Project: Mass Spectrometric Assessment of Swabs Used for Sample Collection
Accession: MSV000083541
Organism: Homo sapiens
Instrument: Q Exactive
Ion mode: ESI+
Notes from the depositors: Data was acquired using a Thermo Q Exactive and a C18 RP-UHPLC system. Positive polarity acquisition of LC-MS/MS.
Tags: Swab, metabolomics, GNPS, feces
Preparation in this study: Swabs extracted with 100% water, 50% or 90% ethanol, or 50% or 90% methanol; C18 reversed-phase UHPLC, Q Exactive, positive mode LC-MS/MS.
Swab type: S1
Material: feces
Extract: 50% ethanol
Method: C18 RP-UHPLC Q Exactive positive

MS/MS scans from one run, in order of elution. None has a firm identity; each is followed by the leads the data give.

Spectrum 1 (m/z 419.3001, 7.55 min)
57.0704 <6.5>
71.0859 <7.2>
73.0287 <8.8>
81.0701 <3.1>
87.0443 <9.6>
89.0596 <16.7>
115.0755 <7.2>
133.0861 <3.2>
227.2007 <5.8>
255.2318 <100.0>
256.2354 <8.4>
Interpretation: Best ion formula, uncertain: C22H43O7+. This scan alone may not settle the call.
Fragment ions: m/z 255.2318 C16H31O2+; m/z 227.2007 C14H27O2+; m/z 115.0755 C6H11O2+; m/z 89.0596 C4H9O2+; m/z 87.0443 C4H7O2+; m/z 73.0287 C3H5O2+; m/z 71.0859 C5H11+; m/z 57.0704 C4H9+

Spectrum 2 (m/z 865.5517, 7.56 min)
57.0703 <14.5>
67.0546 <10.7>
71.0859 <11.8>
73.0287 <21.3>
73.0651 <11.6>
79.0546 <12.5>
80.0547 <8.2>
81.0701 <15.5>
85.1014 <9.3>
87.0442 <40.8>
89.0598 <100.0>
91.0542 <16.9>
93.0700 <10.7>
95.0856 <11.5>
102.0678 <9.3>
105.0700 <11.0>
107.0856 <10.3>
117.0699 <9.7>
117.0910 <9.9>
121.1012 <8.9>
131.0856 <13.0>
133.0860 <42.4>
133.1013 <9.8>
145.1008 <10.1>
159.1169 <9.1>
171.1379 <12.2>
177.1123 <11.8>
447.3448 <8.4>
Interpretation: Ion C42H82NaO16+, likely [M+Na]+ of C42H82O16; structure open. Another ion of the same compound would help confirm this.
Fragment ions: m/z 447.3448 C26H48NaO4+; m/z 171.1379 C10H19O2+; m/z 159.1169 C12H15+; m/z 145.1008 C11H13+; m/z 131.0856 C10H11+; m/z 121.1012 C9H13+; m/z 117.0910 C6H13O2+; m/z 117.0699 C9H9+; m/z 107.0856 C8H11+; m/z 105.0700 C8H9+; m/z 95.0856 C7H11+; m/z 93.0700 C7H9+; m/z 91.0542 C7H7+; m/z 89.0598 C4H9O2+; m/z 87.0442 C4H7O2+; m/z 85.1014 C6H13+; m/z 81.0701 C6H9+; m/z 79.0546 C6H7+; m/z 73.0651 C4H9O+; m/z 73.0287 C3H5O2+; m/z 71.0859 C5H11+; m/z 67.0546 C5H7+; m/z 57.0703 C4H9+

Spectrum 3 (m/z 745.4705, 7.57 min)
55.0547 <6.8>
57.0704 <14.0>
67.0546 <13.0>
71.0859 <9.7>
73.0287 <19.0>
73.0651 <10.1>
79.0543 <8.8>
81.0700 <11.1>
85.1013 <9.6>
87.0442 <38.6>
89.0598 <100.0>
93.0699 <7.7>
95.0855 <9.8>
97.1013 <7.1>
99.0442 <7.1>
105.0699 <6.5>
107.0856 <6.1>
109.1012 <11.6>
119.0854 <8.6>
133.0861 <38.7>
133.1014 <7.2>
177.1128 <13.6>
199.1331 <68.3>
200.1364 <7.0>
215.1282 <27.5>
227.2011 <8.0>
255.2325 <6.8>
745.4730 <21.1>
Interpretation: Ion C37H70NaO13+, likely [M+Na]+ of C37H70O13; structure open. Another ion of the same compound would help confirm this.
Fragment ions: m/z 745.4730 C37H70NaO13+ precursor; m/z 255.2325 C16H31O2+; m/z 227.2011 C14H27O2+; m/z 215.1282 C11H19O4+; m/z 199.1331 C11H19O3+; m/z 119.0854 C9H11+; m/z 109.1012 C8H13+; m/z 107.0856 C8H11+; m/z 105.0699 C8H9+; m/z 99.0442 C5H7O2+; m/z 97.1013 C7H13+; m/z 95.0855 C7H11+; m/z 93.0699 C7H9+; m/z 89.0598 C4H9O2+; m/z 87.0442 C4H7O2+; m/z 85.1013 C6H13+; m/z 81.0700 C6H9+; m/z 79.0543 C6H7+; m/z 73.0651 C4H9O+; m/z 73.0287 C3H5O2+; m/z 71.0859 C5H11+; m/z 67.0546 C5H7+; m/z 57.0704 C4H9+; m/z 55.0547 C4H7+

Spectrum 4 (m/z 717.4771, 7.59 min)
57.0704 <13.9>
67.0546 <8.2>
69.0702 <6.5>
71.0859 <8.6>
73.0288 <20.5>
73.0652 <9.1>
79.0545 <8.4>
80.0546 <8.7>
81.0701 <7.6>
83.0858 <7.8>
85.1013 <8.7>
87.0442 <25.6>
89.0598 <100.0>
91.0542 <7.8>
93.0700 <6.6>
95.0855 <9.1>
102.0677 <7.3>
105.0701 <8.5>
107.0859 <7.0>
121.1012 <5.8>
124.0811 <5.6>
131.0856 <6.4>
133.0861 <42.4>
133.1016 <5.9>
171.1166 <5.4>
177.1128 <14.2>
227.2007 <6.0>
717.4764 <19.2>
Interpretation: Ranked ion formulas (unconfirmed): C38H69O12+, score 0.57. The first would be C38H68O12 as [M+H]+. Under C38H69O12+: fragments: 227.2007 C14H27O2+, 171.1166 C13H15+, 131.0856 C10H11+, 121.1012 C9H13+, 107.0859 C8H11+, 105.0701 C8H9+, 95.0855 C7H11+, 93.0700 C7H9+, 91.0542 C7H7+, 89.0598 C4H9O2+, 87.0442 C4H7O2+, 85.1013 C6H13+, 83.0858 C6H11+, 81.0701 C6H9+, 79.0545 C6H7+, 73.0652 C4H9O+, 73.0288 C3H5O2+, 71.0859 C5H11+, 69.0702 C5H9+, 67.0546 C5H7+, 57.0704 C4H9+.

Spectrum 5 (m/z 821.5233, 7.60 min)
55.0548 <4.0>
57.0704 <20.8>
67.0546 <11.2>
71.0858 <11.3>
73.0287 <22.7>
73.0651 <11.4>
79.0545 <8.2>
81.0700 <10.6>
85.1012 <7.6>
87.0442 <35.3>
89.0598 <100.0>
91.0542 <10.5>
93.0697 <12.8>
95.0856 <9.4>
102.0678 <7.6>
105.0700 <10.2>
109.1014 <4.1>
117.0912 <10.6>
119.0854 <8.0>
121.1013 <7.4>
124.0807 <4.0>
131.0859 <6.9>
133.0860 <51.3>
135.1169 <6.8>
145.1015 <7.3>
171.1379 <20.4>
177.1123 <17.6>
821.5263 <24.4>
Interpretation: Tentatively CCCCCCCC(=O)OCCOCCOCCOCCOCCOCCOCCOCCOCCOCCOCCOCCOC(=O)CCCCCCC or a related isomer (C40H78O15, [M+Na]+). Another ion of the same compound would help confirm this.
Fragment ions: m/z 821.5263 C40H78NaO15+ precursor; m/z 171.1379 C10H19O2+; m/z 145.1015 C11H13+; m/z 135.1169 C10H15+; m/z 131.0859 C10H11+; m/z 121.1013 C9H13+; m/z 119.0854 C9H11+; m/z 117.0912 C6H13O2+; m/z 109.1014 C8H13+; m/z 105.0700 C8H9+; m/z 95.0856 C7H11+; m/z 93.0697 C7H9+; m/z 91.0542 C7H7+; m/z 89.0598 C4H9O2+; m/z 87.0442 C4H7O2+; m/z 85.1012 C6H13+; m/z 81.0700 C6H9+; m/z 79.0545 C6H7+; m/z 73.0651 C4H9O+; m/z 73.0287 C3H5O2+; m/z 71.0858 C5H11+; m/z 67.0546 C5H7+; m/z 57.0704 C4H9+

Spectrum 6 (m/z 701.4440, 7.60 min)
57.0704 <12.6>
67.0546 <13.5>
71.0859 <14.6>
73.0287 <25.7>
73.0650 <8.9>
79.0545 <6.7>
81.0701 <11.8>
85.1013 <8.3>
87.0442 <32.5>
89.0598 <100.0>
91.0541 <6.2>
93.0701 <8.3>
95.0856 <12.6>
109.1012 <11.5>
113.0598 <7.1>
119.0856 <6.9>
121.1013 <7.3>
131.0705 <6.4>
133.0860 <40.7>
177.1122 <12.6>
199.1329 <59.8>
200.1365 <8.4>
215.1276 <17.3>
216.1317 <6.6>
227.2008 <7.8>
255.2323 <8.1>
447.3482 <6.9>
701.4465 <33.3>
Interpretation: Ion C35H66NaO12+, likely [M+Na]+ of C35H66O12; structure open. Another ion of the same compound would help confirm this.
Fragment ions: m/z 701.4465 C35H66NaO12+ precursor; m/z 255.2323 C16H31O2+; m/z 227.2008 C14H27O2+; m/z 215.1276 C11H19O4+; m/z 199.1329 C11H19O3+; m/z 131.0705 C6H11O3+; m/z 121.1013 C9H13+; m/z 119.0856 C9H11+; m/z 113.0598 C6H9O2+; m/z 109.1012 C8H13+; m/z 95.0856 C7H11+; m/z 93.0701 C7H9+; m/z 91.0541 C7H7+; m/z 89.0598 C4H9O2+; m/z 87.0442 C4H7O2+; m/z 85.1013 C6H13+; m/z 81.0701 C6H9+; m/z 79.0545 C6H7+; m/z 73.0650 C4H9O+; m/z 73.0287 C3H5O2+; m/z 71.0859 C5H11+; m/z 67.0546 C5H7+; m/z 57.0704 C4H9+

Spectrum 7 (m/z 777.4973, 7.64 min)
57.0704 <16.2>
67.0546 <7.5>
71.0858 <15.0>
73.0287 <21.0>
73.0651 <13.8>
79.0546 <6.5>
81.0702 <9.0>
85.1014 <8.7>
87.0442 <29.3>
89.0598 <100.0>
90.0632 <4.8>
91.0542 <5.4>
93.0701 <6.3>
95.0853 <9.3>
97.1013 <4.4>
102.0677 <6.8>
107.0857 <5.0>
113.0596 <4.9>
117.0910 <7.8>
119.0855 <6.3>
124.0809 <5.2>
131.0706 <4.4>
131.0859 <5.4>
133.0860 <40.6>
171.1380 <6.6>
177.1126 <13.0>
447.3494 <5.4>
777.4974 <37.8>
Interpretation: Tentatively CCCCCCCC(=O)OCCOCCOCCOCCOCCOCCOCCOCCOCCOCCOCCOC(=O)CCCCCCC or a related isomer (C38H74O14, [M+Na]+). Another ion of the same compound would help confirm this.
Fragment ions: m/z 777.4974 C38H74NaO14+ precursor; m/z 171.1380 C10H19O2+; m/z 131.0859 C10H11+; m/z 131.0706 C6H11O3+; m/z 119.0855 C9H11+; m/z 117.0910 C6H13O2+; m/z 113.0596 C6H9O2+; m/z 107.0857 C8H11+; m/z 97.1013 C7H13+; m/z 95.0853 C7H11+; m/z 93.0701 C7H9+; m/z 91.0542 C7H7+; m/z 89.0598 C4H9O2+; m/z 87.0442 C4H7O2+; m/z 85.1014 C6H13+; m/z 81.0702 C6H9+; m/z 79.0546 C6H7+; m/z 73.0651 C4H9O+; m/z 73.0287 C3H5O2+; m/z 71.0858 C5H11+; m/z 67.0546 C5H7+; m/z 57.0704 C4H9+

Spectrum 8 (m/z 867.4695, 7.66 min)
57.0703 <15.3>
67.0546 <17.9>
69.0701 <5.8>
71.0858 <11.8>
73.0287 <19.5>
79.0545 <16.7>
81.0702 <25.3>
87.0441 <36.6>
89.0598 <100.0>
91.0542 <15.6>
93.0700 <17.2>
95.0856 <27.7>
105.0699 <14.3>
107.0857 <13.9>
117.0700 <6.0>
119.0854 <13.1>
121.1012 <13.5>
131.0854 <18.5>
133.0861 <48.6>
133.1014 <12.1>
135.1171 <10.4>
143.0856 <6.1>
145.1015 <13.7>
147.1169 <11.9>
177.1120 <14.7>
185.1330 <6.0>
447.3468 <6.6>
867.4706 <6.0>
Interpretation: Low-mass fragments fit 147.1169 C11H15+, 145.1015 C11H13+, 143.0856 C11H11+, 135.1171 C10H15+, 131.0854 C10H11+, 121.1012 C9H13+, 119.0854 C9H11+, 117.0700 C9H9+, 107.0857 C8H11+, 105.0699 C8H9+, 95.0856 C7H11+, 93.0700 C7H9+, 91.0542 C7H7+, 89.0598 C4H9O2+, 87.0441 C4H7O2+, 81.0702 C6H9+, 79.0545 C6H7+, 73.0287 C3H5O2+, 71.0858 C5H11+, 69.0701 C5H9+, 67.0546 C5H7+, 57.0703 C4H9+. Commonly read as 91.0542 (benzyl or tropylium), 89.0598 (polyethylene glycol unit), though other structures fit.

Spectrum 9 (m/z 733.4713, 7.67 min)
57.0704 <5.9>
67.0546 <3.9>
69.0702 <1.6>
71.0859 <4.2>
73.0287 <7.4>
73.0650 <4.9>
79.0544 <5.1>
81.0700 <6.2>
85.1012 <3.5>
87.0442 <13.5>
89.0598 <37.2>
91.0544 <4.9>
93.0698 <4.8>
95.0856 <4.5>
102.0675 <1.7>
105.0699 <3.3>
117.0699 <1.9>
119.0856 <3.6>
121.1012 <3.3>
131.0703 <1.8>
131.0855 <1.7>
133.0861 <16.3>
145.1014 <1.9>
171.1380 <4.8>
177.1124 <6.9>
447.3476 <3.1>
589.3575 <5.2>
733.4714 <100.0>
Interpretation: Best ion formula, uncertain: C36H70NaO13+. Another ion of the same compound would help confirm this.
Fragment ions: m/z 733.4714 C36H70NaO13+ precursor; m/z 589.3575 C28H54NaO11+; m/z 171.1380 C10H19O2+; m/z 145.1014 C11H13+; m/z 131.0855 C10H11+; m/z 131.0703 C6H11O3+; m/z 121.1012 C9H13+; m/z 119.0856 C9H11+; m/z 117.0699 C9H9+; m/z 105.0699 C8H9+; m/z 95.0856 C7H11+; m/z 93.0698 C7H9+; m/z 91.0544 C7H7+; m/z 89.0598 C4H9O2+; m/z 87.0442 C4H7O2+; m/z 85.1012 C6H13+; m/z 81.0700 C6H9+; m/z 79.0544 C6H7+; m/z 73.0650 C4H9O+; m/z 73.0287 C3H5O2+; m/z 71.0859 C5H11+; m/z 69.0702 C5H9+; m/z 67.0546 C5H7+; m/z 57.0704 C4H9+

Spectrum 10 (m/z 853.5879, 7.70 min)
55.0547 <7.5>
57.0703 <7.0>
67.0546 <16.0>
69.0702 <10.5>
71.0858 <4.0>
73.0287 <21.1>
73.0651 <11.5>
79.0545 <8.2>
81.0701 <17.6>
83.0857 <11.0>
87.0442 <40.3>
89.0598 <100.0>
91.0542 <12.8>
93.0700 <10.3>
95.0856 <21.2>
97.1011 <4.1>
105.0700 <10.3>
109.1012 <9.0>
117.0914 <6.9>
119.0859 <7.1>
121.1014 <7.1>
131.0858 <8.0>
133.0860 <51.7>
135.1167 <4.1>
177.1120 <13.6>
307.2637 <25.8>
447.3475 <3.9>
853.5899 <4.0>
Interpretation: Best ion formula, uncertain: C42H86NaO15+. Another ion of the same compound would help confirm this.
Fragment ions: m/z 853.5899 C42H86NaO15+ precursor; m/z 307.2637 C20H35O2+; m/z 135.1167 C10H15+; m/z 131.0858 C10H11+; m/z 121.1014 C9H13+; m/z 119.0859 C9H11+; m/z 117.0914 C6H13O2+; m/z 109.1012 C8H13+; m/z 105.0700 C8H9+; m/z 97.1011 C7H13+; m/z 95.0856 C7H11+; m/z 93.0700 C7H9+; m/z 91.0542 C7H7+; m/z 89.0598 C4H9O2+; m/z 87.0442 C4H7O2+; m/z 83.0857 C6H11+; m/z 81.0701 C6H9+; m/z 79.0545 C6H7+; m/z 73.0651 C4H9O+; m/z 73.0287 C3H5O2+; m/z 69.0702 C5H9+; m/z 67.0546 C5H7+; m/z 57.0703 C4H9+; m/z 55.0547 C4H7+

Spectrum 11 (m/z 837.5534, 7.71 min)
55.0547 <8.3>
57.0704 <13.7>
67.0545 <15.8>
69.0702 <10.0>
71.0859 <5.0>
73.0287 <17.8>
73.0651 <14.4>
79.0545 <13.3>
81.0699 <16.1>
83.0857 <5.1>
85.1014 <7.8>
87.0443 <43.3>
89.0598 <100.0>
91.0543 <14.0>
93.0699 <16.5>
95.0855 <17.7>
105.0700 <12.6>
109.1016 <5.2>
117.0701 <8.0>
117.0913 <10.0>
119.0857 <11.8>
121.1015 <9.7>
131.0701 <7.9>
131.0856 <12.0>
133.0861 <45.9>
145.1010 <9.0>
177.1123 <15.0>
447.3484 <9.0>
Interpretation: Low-mass fragments fit 145.1010 C11H13+, 131.0856 C10H11+, 121.1015 C9H13+, 119.0857 C9H11+, 117.0913 C6H13O2+, 117.0701 C9H9+, 109.1016 C8H13+, 105.0700 C8H9+, 95.0855 C7H11+, 93.0699 C7H9+, 91.0543 C7H7+, 89.0598 C4H9O2+, 87.0443 C4H7O2+, 85.1014 C6H13+, 83.0857 C6H11+, 81.0699 C6H9+, 79.0545 C6H7+, 73.0651 C4H9O+, 73.0287 C3H5O2+, 71.0859 C5H11+, 69.0702 C5H9+, 67.0545 C5H7+, 57.0704 C4H9+, 55.0547 C4H7+. Commonly read as 89.0598 (polyethylene glycol unit), though other structures fit.

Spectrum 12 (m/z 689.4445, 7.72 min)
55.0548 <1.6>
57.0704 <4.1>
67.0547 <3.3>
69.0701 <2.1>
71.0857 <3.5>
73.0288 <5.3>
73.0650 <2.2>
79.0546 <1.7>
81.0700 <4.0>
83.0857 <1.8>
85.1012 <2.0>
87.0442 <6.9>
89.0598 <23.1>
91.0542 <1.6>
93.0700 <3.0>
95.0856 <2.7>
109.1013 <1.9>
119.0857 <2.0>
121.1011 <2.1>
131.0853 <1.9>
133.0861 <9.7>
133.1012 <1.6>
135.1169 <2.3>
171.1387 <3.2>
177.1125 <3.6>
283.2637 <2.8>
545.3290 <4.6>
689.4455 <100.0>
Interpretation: Best ion formula, uncertain: C34H66NaO12+. This scan alone may not settle the call.
Fragment ions: m/z 689.4455 C34H66NaO12+ precursor; m/z 545.3290 C26H50NaO10+; m/z 283.2637 C18H35O2+; m/z 171.1387 C10H19O2+; m/z 135.1169 C10H15+; m/z 131.0853 C10H11+; m/z 121.1011 C9H13+; m/z 119.0857 C9H11+; m/z 109.1013 C8H13+; m/z 95.0856 C7H11+; m/z 93.0700 C7H9+; m/z 91.0542 C7H7+; m/z 89.0598 C4H9O2+; m/z 87.0442 C4H7O2+; m/z 85.1012 C6H13+; m/z 83.0857 C6H11+; m/z 81.0700 C6H9+; m/z 79.0546 C6H7+; m/z 73.0650 C4H9O+; m/z 73.0288 C3H5O2+; m/z 71.0857 C5H11+; m/z 69.0701 C5H9+; m/z 67.0547 C5H7+; m/z 57.0704 C4H9+; m/z 55.0548 C4H7+

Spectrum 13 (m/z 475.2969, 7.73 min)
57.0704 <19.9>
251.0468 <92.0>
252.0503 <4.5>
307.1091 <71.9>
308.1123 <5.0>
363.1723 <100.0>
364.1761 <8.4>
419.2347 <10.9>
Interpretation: Ion C28H44O4P+, likely [M+H]+ of C28H43O4P; structure open.
Fragment ions: m/z 419.2347 C24H36O4P+ (loss of C4H8); m/z 363.1723 C20H28O4P+; m/z 307.1091 C16H20O4P+; m/z 251.0468 C12H12O4P+; m/z 57.0704 C4H9+
Ranked candidates for C28H43O4P [M+H]+: bis(2,4-ditert-butylphenyl) hydrogen phosphate, CC(C)(C)c1ccc(OP(=O)(O)Oc2ccc(C(C)(C)C)cc2C(C)(C)C)c(C(C)(C)C)c1 (0.30); bis(2,6-ditert-butylphenyl) hydrogen phosphate, CC(C)(C)c1cccc(C(C)(C)C)c1OP(=O)(O)Oc1c(C(C)(C)C)cccc1C(C)(C)C (0.07); CC(C)(C)CC(C)(C)c1ccc(OP(=O)(O)Oc2ccc(C(C)(C)CC(C)(C)C)cc2)cc1 (0.04); bis(3,5-ditert-butylphenyl) hydrogen phosphate, CC(C)(C)c1cc(OP(=O)(O)Oc2cc(C(C)(C)C)cc(C(C)(C)C)c2)cc(C(C)(C)C)c1 (0.03); other (0.56)

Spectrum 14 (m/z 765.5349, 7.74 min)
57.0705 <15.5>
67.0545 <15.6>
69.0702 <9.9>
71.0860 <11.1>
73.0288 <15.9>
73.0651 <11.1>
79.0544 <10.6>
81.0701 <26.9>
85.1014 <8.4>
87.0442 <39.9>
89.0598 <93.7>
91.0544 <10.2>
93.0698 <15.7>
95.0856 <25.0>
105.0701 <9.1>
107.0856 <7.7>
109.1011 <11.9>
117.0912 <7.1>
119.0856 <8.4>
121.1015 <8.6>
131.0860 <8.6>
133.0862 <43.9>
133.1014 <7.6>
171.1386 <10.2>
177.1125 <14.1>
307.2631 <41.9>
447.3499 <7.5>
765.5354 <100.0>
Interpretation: Tentatively CCCCCCCCCCCCCCOCCOCCOCCOCCOCCOCCOCCOCCOCCOCCOCCOCCO or a related isomer (C38H78O13, [M+Na]+). Another ion of the same compound would help confirm this.
Fragment ions: m/z 765.5354 C38H78NaO13+ precursor; m/z 307.2631 C20H35O2+; m/z 171.1386 C10H19O2+; m/z 131.0860 C10H11+; m/z 121.1015 C9H13+; m/z 119.0856 C9H11+; m/z 117.0912 C6H13O2+; m/z 109.1011 C8H13+; m/z 107.0856 C8H11+; m/z 105.0701 C8H9+; m/z 95.0856 C7H11+; m/z 93.0698 C7H9+; m/z 91.0544 C7H7+; m/z 89.0598 C4H9O2+; m/z 87.0442 C4H7O2+; m/z 85.1014 C6H13+; m/z 81.0701 C6H9+; m/z 79.0544 C6H7+; m/z 73.0651 C4H9O+; m/z 73.0288 C3H5O2+; m/z 71.0860 C5H11+; m/z 69.0702 C5H9+; m/z 67.0545 C5H7+; m/z 57.0705 C4H9+

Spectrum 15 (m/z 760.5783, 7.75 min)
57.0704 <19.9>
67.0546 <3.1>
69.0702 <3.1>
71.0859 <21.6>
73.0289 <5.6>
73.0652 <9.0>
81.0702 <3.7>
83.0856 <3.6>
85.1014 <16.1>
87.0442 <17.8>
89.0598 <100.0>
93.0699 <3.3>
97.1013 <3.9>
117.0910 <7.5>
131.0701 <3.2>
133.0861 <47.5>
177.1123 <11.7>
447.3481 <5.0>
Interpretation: Tentatively CCCCCCCCCCCCCCOCCOCCOCCOCCOCCOCCOCCOCCOCCOCCOCCOCCO or a related isomer (C38H78O13, [M+NH4]+). Class: Organooxygen compounds.
Fragment ions: m/z 117.0910 C6H13O2+; m/z 89.0598 C4H9O2+; m/z 87.0442 C4H7O2+; m/z 85.1014 C6H13+; m/z 73.0652 C4H9O+; m/z 73.0289 C3H5O2+; m/z 71.0859 C5H11+; m/z 57.0704 C4H9+
Ranked candidates for C38H78O13 [M+NH4]+: CCCCCCCCCCCCCCOCCOCCOCCOCCOCCOCCOCCOCCOCCOCCOCCOCCO (0.52); other (0.48)

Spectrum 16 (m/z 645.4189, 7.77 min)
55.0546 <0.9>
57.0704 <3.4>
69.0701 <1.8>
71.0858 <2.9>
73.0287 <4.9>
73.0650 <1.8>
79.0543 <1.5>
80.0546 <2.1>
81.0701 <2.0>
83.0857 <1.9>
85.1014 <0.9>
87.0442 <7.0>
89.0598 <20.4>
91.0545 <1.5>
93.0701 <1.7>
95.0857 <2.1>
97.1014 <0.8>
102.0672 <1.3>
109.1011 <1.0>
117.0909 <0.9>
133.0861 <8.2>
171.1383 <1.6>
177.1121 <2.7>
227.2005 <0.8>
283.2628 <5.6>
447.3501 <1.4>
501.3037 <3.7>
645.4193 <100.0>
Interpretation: Tentatively CCCCCCCC(=O)OCCOCCOCCOCCOCCOCCOCCOCCOC(=O)CCCCCCC or a related isomer (C32H62O11, [M+Na]+). Another ion of the same compound would help confirm this.
Fragment ions: m/z 645.4193 C32H62NaO11+ precursor; m/z 501.3037 C24H46NaO9+; m/z 283.2628 C18H35O2+; m/z 171.1383 C10H19O2+; m/z 117.0909 C6H13O2+; m/z 109.1011 C8H13+; m/z 97.1014 C7H13+; m/z 95.0857 C7H11+; m/z 93.0701 C7H9+; m/z 91.0545 C7H7+; m/z 89.0598 C4H9O2+; m/z 87.0442 C4H7O2+; m/z 85.1014 C6H13+; m/z 83.0857 C6H11+; m/z 81.0701 C6H9+; m/z 79.0543 C6H7+; m/z 73.0650 C4H9O+; m/z 73.0287 C3H5O2+; m/z 71.0858 C5H11+; m/z 69.0701 C5H9+; m/z 57.0704 C4H9+; m/z 55.0546 C4H7+

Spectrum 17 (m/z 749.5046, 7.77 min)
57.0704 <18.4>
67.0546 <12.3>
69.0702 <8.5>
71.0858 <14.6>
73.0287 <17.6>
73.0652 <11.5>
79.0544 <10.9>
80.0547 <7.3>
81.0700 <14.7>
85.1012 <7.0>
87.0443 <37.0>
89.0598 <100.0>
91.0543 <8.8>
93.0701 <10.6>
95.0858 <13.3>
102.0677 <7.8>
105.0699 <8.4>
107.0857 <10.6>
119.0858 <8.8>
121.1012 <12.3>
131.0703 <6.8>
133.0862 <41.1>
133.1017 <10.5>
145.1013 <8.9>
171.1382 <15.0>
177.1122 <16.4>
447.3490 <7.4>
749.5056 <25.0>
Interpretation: Ranked ion formulas (unconfirmed): C39H73O13+, score 0.60. The first would be C39H72O13 as [M+H]+. Under C39H73O13+: peaks explained: 171.1382 C10H19O2+, 145.1013 C11H13+, 131.0703 C6H11O3+, 121.1012 C9H13+, 119.0858 C9H11+, 107.0857 C8H11+, 105.0699 C8H9+, 95.0858 C7H11+, 93.0701 C7H9+, 91.0543 C7H7+, 89.0598 C4H9O2+, 87.0443 C4H7O2+, 85.1012 C6H13+, 81.0700 C6H9+, 79.0544 C6H7+, 73.0652 C4H9O+, 73.0287 C3H5O2+, 71.0858 C5H11+, 69.0702 C5H9+, 67.0546 C5H7+, 57.0704 C4H9+.

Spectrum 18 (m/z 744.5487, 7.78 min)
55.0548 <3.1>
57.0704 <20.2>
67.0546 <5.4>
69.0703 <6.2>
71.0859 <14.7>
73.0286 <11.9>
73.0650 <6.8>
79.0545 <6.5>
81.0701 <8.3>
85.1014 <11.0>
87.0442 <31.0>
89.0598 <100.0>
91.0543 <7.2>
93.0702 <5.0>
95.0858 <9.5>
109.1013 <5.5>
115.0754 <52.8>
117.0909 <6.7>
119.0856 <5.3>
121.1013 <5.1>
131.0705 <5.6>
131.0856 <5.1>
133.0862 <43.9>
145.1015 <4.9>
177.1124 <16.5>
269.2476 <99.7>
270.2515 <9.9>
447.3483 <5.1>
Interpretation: Ion C37H78NO13+, likely [M+NH4]+ of C37H74O13; structure open. This scan alone may not settle the call.
Fragment ions: m/z 269.2476 C17H33O2+; m/z 145.1015 C11H13+; m/z 131.0856 C10H11+; m/z 131.0705 C6H11O3+; m/z 121.1013 C9H13+; m/z 119.0856 C9H11+; m/z 117.0909 C6H13O2+; m/z 115.0754 C6H11O2+; m/z 109.1013 C8H13+; m/z 95.0858 C7H11+; m/z 93.0702 C7H9+; m/z 91.0543 C7H7+; m/z 89.0598 C4H9O2+; m/z 87.0442 C4H7O2+; m/z 85.1014 C6H13+; m/z 81.0701 C6H9+; m/z 79.0545 C6H7+; m/z 73.0650 C4H9O+; m/z 73.0286 C3H5O2+; m/z 71.0859 C5H11+; m/z 69.0703 C5H9+; m/z 67.0546 C5H7+; m/z 57.0704 C4H9+
Ranked candidates for C37H74O13 [M+NH4]+: CCCCCCCCCCCCCCC(=O)OCCOCCOCCOCCOCCOCCOCCOCCOCCOCCOCCO (in silico) (0.14); other (0.86)

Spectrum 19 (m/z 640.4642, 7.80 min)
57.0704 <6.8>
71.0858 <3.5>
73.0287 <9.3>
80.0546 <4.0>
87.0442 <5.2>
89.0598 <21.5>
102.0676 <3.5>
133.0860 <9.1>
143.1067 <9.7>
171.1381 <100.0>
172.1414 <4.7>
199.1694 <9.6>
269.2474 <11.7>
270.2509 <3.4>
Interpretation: Tentatively CCCCCCCC(=O)OCCOCCOCCOCCOCCOCCOCCOCCOC(=O)CCCCCCC or a related isomer (C32H62O11, [M+NH4]+).
Fragment ions: m/z 269.2474 C17H33O2+; m/z 199.1694 C12H23O2+; m/z 171.1381 C10H19O2+; m/z 143.1067 C8H15O2+; m/z 89.0598 C4H9O2+; m/z 87.0442 C4H7O2+; m/z 73.0287 C3H5O2+; m/z 57.0704 C4H9+
Ranked candidates for C32H62O11 [M+NH4]+: CCCCCCCC(=O)OCCOCCOCCOCCOCCOCCOCCOCCOC(=O)CCCCCCC (0.35); CCCCCCCCCC(=O)OCCOCCOCCOCCOCCOCCOCCOCCOC(=O)CCCCC (0.32); other (0.33)
